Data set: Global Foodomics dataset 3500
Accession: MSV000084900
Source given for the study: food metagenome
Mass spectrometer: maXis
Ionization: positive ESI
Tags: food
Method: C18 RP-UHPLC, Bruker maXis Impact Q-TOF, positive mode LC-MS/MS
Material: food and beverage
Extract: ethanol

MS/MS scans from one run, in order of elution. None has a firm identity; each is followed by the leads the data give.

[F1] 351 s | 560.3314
(184.0727,999) [C5H15NO4P+]
(560.3316,311) [C28H51NO8P+ (precursor)]
(104.1063,217) [C5H14NO+]
(424.2479,181) [C26H34NO4+ (loss of C2H17O4P)]
(185.0740,87)
(442.2625,77)
(425.2528,55)
(86.0967,50) [C5H12N+]
(542.3272,46)
Annotation?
Likely formula C28H50NO8P ([M+H]+, ion C28H51NO8P+). Class: Glycerophospholipids. (p = 0.96)

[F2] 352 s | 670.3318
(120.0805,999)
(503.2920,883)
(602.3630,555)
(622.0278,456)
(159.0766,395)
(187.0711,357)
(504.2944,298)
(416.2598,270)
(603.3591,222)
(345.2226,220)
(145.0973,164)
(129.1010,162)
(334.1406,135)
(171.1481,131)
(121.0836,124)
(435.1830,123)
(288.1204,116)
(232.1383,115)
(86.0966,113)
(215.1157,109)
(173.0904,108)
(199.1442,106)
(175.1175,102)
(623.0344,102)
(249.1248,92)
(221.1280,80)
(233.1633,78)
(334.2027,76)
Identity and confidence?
By mass alone: 86.0966 C5H12N+.

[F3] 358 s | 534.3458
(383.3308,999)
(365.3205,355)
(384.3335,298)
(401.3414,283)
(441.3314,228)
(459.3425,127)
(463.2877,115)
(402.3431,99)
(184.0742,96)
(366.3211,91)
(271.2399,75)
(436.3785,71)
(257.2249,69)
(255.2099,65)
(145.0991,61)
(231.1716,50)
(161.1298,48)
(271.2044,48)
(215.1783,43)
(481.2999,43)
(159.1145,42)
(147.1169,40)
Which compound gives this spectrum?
Ion formula probably C27H52NO7S+. This ion alone may not settle the call.

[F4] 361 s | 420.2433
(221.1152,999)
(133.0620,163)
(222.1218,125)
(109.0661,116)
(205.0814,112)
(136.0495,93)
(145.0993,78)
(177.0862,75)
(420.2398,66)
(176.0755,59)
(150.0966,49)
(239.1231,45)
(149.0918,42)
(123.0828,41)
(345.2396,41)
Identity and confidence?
Ion formula probably C22H36NaO6+. The selected precursor is its M+1 isotope peak. (p = 0.66)

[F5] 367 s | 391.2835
(355.2618,999) [C24H35O2+ (loss of 2 H2O)]
(337.2518,765) [C24H33O+ (loss of 3 H2O)]
(159.1163,421) [C12H15+]
(147.1169,413) [C11H15+]
(319.2419,311) [C24H31+ (loss of H8O4)]
(199.1489,280)
(356.2652,240)
(133.0994,234)
(145.1011,217) [C11H13+]
(213.1620,205)
(173.1308,191)
(227.1411,177)
(338.2558,171)
(241.1597,169)
(121.0997,164)
(157.1001,162) [C12H13+]
(185.1329,148) [C14H17+]
(135.1140,148)
(105.0685,146)
(107.0853,139) [C8H11+]
(161.1313,122) [C12H17+]
(261.1855,122) [C17H25O2+ (loss of C7H14O2)]
(187.1472,121) [C14H19+]
(227.1803,119)
(95.0852,115) [C7H11+]
(109.1011,113) [C8H13+]
(203.1421,113) [C14H19O+ (loss of C10H20O3)]
(119.0843,111) [C9H11+]
What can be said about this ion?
Likely formula C24H38O4 ([M+H]+, ion C24H39O4+). (p = 0.77).
Possible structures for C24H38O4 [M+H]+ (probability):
- 3beta,6beta-Dihydroxychol-4-en-24-oic Acid, CC(CCC(=O)O)C1CCC2C3CC(O)C4=CC(O)CCC4(C)C3CCC12C (0.06)
- 3beta,7beta-Dihydroxychol-5-en-24-oic Acid, CC(CCC(=O)O)C1CCC2C3C(O)C=C4CC(O)CCC4(C)C3CCC12C (0.06)
- not listed (0.88)

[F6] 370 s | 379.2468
(123.1162,999) [C9H15+]
(123.0797,435) [C8H11O+]
(109.1000,431) [C8H13+]
(107.0848,268) [C8H11+]
(135.0796,224) [C9H11O+]
(137.0962,201) [C9H13O+]
(105.0695,173) [C8H9+]
(151.1106,156) [C10H15O+]
(125.0953,129) [C8H13O+]
(119.0846,128) [C9H11+]
(91.0542,127) [C7H7+]
(121.1008,115) [C9H13+]
(147.0803,111) [C10H11O+]
(127.1112,103) [C8H15O+]
(133.1006,100) [C10H13+]
(95.0866,91)
(181.1232,89)
(111.0443,89) [C6H7O2+]
(163.1107,87) [C11H15O+]
(124.1206,87)
(93.0698,83) [C7H9+]
(315.1639,82)
(179.1069,73) [C11H15O2+]
(109.0654,70) [C7H9O+]
(117.0699,69) [C9H9+]
(145.1005,65) [C11H13+]
(81.0697,64) [C6H9+]
(139.1140,55)
Annotation?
Likely formula C22H34O5 ([M+H]+, ion C22H35O5+). (p = 0.76)

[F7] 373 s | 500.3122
(184.0732,999) [C5H15NO4P+]
(104.1067,880) [C5H14NO+]
(500.3117,608) [C26H47NO6P+ (precursor)]
(124.9990,302) [C2H6O4P+]
(86.0966,126) [C5H12N+]
(185.0746,79)
(105.1095,56)
Which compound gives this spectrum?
Ion formula C26H47NO6P+; adduct and structure open. Class: Glycerophospholipids. (p = 0.97)

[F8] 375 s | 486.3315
(442.3412,999) [C27H44N3O2+ (loss of CO2)]
(443.3464,368)
(130.0848,138)
(129.1013,136)
(147.1123,105) [C6H15N2O2+]
(204.1312,101)
(486.3329,81) [C28H44N3O4+ (precursor)]
(444.3487,64)
(184.0729,62)
(442.2873,60)
(348.2903,54) [C22H38NO2+ (loss of C6H6N2O2)]
(468.3201,50) [C28H42N3O3+ (loss of H2O)]
(372.2644,41) [C22H34N3O2+ (loss of C6H10O2)]
Annotation?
Ion formula probably C28H44N3O4+. (p = 0.61)

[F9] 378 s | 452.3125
(184.0728,999) [C5H15NO4P+]
(104.1068,818) [C5H14NO+]
(452.3127,559) [C22H47NO6P+ (precursor)]
(124.9992,372) [C2H6O4P+]
(86.0967,142) [C5H12N+]
(185.0765,62)
(105.1099,55)
What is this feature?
Tentatively the lipid LPC O-14:1 (C22H46NO6P, [M+H]+). (p = 0.57)

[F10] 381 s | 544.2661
(359.2584,999) [C23H35O3+ (loss of C3H8NO6P)]
(360.2614,290)
(121.1015,141) [C9H13+]
(145.1026,133)
(119.0850,127) [C9H11+]
(131.0853,123) [C10H11+]
(184.0742,121) [C12H10NO+]
(117.0704,107) [C9H9+]
(129.0539,101) [C6H9O3+]
(79.0550,85) [C6H7+]
(109.1011,83) [C8H13+]
(93.0693,83) [C7H9+]
(91.0543,75) [C7H7+]
(201.1642,75) [C15H21+]
(105.0701,73) [C8H9+]
(133.1016,67) [C10H13+]
(107.0844,64) [C8H11+]
(420.3119,63)
(159.1154,60) [C12H15+]
(161.1320,57) [C12H17+]
(147.1174,54)
(95.0826,52)
(187.1478,51) [C14H19+]
(197.1312,51) [C15H17+]
(173.0191,50)
(143.0871,49)
(104.1053,47)
(421.3063,47)
What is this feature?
Tentatively the lipid LPS 20:5 (C26H42NO9P, [M+H]+). (p = 0.67)

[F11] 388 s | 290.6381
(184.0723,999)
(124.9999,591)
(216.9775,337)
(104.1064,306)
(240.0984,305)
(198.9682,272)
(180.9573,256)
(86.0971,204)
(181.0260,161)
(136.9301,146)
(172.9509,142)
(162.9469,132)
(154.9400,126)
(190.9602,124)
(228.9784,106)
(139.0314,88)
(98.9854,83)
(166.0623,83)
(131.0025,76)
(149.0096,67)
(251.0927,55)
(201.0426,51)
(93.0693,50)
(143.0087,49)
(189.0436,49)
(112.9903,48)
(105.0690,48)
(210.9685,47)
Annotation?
No confident match or formula.

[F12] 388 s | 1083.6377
(184.0727,999) [C5H15NO4P+]
(542.3229,598)
(543.3259,174)
(1083.6375,91) [C56H97N2O14P2+ (precursor)]
(185.0760,56)
Identity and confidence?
Ion formula probably C56H97N2O14P2+. (p = 0.86)

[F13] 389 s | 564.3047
(146.9813,999) [C2H5NaO4P+]
(505.2310,682) [C25H39NaO7P+ (loss of C3H9N)]
(184.0733,391)
(359.2578,331) [C23H35O3+]
(381.2386,258)
(564.3060,223) [C28H48NNaO7P+ (precursor)]
(506.2343,188)
(360.2598,102)
(164.9923,89) [C2H7NaO5P+]
(240.0973,79)
(86.0966,71) [C5H12N+]
(104.1061,62) [C5H14NO+]
(341.1762,49)
(131.0848,47) [C10H11+]
(129.0534,45) [C6H9O3+]
(147.9846,45)
(382.2388,45)
(212.0539,45)
(105.0700,42) [C8H9+]
What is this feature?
Likely the lipid LPC 20:5 (C28H48NO7P, [M+Na]+). (p = 0.83)

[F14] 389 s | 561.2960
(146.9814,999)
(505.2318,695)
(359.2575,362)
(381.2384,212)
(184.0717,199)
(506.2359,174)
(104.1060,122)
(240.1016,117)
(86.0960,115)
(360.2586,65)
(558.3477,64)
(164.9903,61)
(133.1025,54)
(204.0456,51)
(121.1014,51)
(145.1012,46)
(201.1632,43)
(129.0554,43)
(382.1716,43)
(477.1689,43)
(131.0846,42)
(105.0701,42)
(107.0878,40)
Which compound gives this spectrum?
Neutral losses: C4H8 to 505.2318. By mass alone: 121.1014 C9H13+, 104.1060 C5H14NO+, 86.0960 C5H12N+.

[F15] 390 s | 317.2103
(149.0592,999) [C9H9O2+ (loss of C11H20O)]
(105.0332,230) [C7H5O+]
(150.0619,108)
(149.0938,46)
Which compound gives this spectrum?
Likely formula C20H28O3 ([M+H]+, ion C20H29O3+). This scan alone may not settle the call. (p = 0.71)
